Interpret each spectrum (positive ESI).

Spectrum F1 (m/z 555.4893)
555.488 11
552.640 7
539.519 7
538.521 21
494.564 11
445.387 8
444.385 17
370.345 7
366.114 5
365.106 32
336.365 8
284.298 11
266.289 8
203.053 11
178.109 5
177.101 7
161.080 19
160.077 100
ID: Tentatively N-[2-(5-hydroxy-1H-indol-3-yl)ethyl]hexacosanamide, CCCCCCCCCCCCCCCCCCCCCCCCCC(=O)NCCc1c[nH]c2ccc(O)cc12 or a related isomer (C36H62N2O2, [M+H]+). Eluted at 11.1 min.
Chance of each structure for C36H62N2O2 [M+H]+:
- N-[2-(5-hydroxy-1H-indol-3-yl)ethyl]hexacosanamide, CCCCCCCCCCCCCCCCCCCCCCCCCC(=O)NCCc1c[nH]c2ccc(O)cc12 (0.66)
- not listed (0.34)
Fragment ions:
- 555.488: C36H63N2O2+ precursor
- 444.385: C29H50NO2+ (loss of C7H13N)
- 336.365: C23H46N+
- 160.077: C10H10NO+

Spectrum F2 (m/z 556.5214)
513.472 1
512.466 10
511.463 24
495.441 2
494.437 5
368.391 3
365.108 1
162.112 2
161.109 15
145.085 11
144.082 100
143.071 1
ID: Mass differences fit C2H7N to 511.463. By mass alone: 144.082 C10H10N+. Formula candidates: C36H66N3O+ 0.35. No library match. Eluted at 11.2 min.

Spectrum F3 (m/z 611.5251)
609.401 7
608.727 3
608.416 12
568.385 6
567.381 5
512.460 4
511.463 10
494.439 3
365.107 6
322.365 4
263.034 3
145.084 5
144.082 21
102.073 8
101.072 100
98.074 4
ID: By mass alone: 144.082 C10H10N+, 101.072 C4H9N2O+. No formula scored well. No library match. Eluted at 11.2 min.

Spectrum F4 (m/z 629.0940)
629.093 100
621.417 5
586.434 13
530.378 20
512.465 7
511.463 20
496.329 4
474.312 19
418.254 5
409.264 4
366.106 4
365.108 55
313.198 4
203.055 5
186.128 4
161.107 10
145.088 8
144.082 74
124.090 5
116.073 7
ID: By mass alone: 144.082 C10H10N+. Formula candidates: C24H25N2O16S+ 0.12. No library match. Eluted at 11.2 min.

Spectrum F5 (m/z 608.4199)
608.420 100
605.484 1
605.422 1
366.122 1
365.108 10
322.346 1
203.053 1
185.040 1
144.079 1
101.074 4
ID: Ion formula probably C36H60NNaO3P+. This ion alone may not settle the call. Eluted at 11.2 min.

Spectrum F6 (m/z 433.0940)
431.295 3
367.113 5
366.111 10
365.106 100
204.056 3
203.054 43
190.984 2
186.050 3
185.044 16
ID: Formula candidates: C19H22NaO8S+ 0.31. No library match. Eluted at 11.3 min.

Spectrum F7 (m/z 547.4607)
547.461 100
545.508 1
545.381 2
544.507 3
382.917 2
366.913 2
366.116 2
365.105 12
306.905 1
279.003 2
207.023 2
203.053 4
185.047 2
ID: The ion is C35H60N2NaO+. This ion alone may not settle the call. Eluted at 11.5 min.

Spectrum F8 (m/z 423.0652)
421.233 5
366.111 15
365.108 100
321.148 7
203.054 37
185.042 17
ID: Formula candidates: C14H21ClNaO11+ 0.08. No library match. Eluted at 11.6 min.

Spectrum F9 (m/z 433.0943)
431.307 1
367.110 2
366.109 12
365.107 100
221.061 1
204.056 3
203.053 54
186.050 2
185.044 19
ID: Formula candidates: C19H22NaO8S+ 0.19. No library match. Eluted at 12.4 min.

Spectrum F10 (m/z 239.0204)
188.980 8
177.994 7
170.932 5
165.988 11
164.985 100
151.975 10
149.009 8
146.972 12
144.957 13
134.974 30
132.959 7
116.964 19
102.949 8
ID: Likely inorganic or metal-containing ion. Eluted at 13.5 min.

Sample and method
Source given for the study: food metagenome
Instrument: maXis
Study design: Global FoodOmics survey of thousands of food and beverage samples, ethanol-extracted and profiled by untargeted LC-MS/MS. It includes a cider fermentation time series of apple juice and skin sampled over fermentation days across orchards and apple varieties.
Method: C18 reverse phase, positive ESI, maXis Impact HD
Extract: ethanol-water
Material: beverage
Project: GFOP - Food - Plate1-26;28
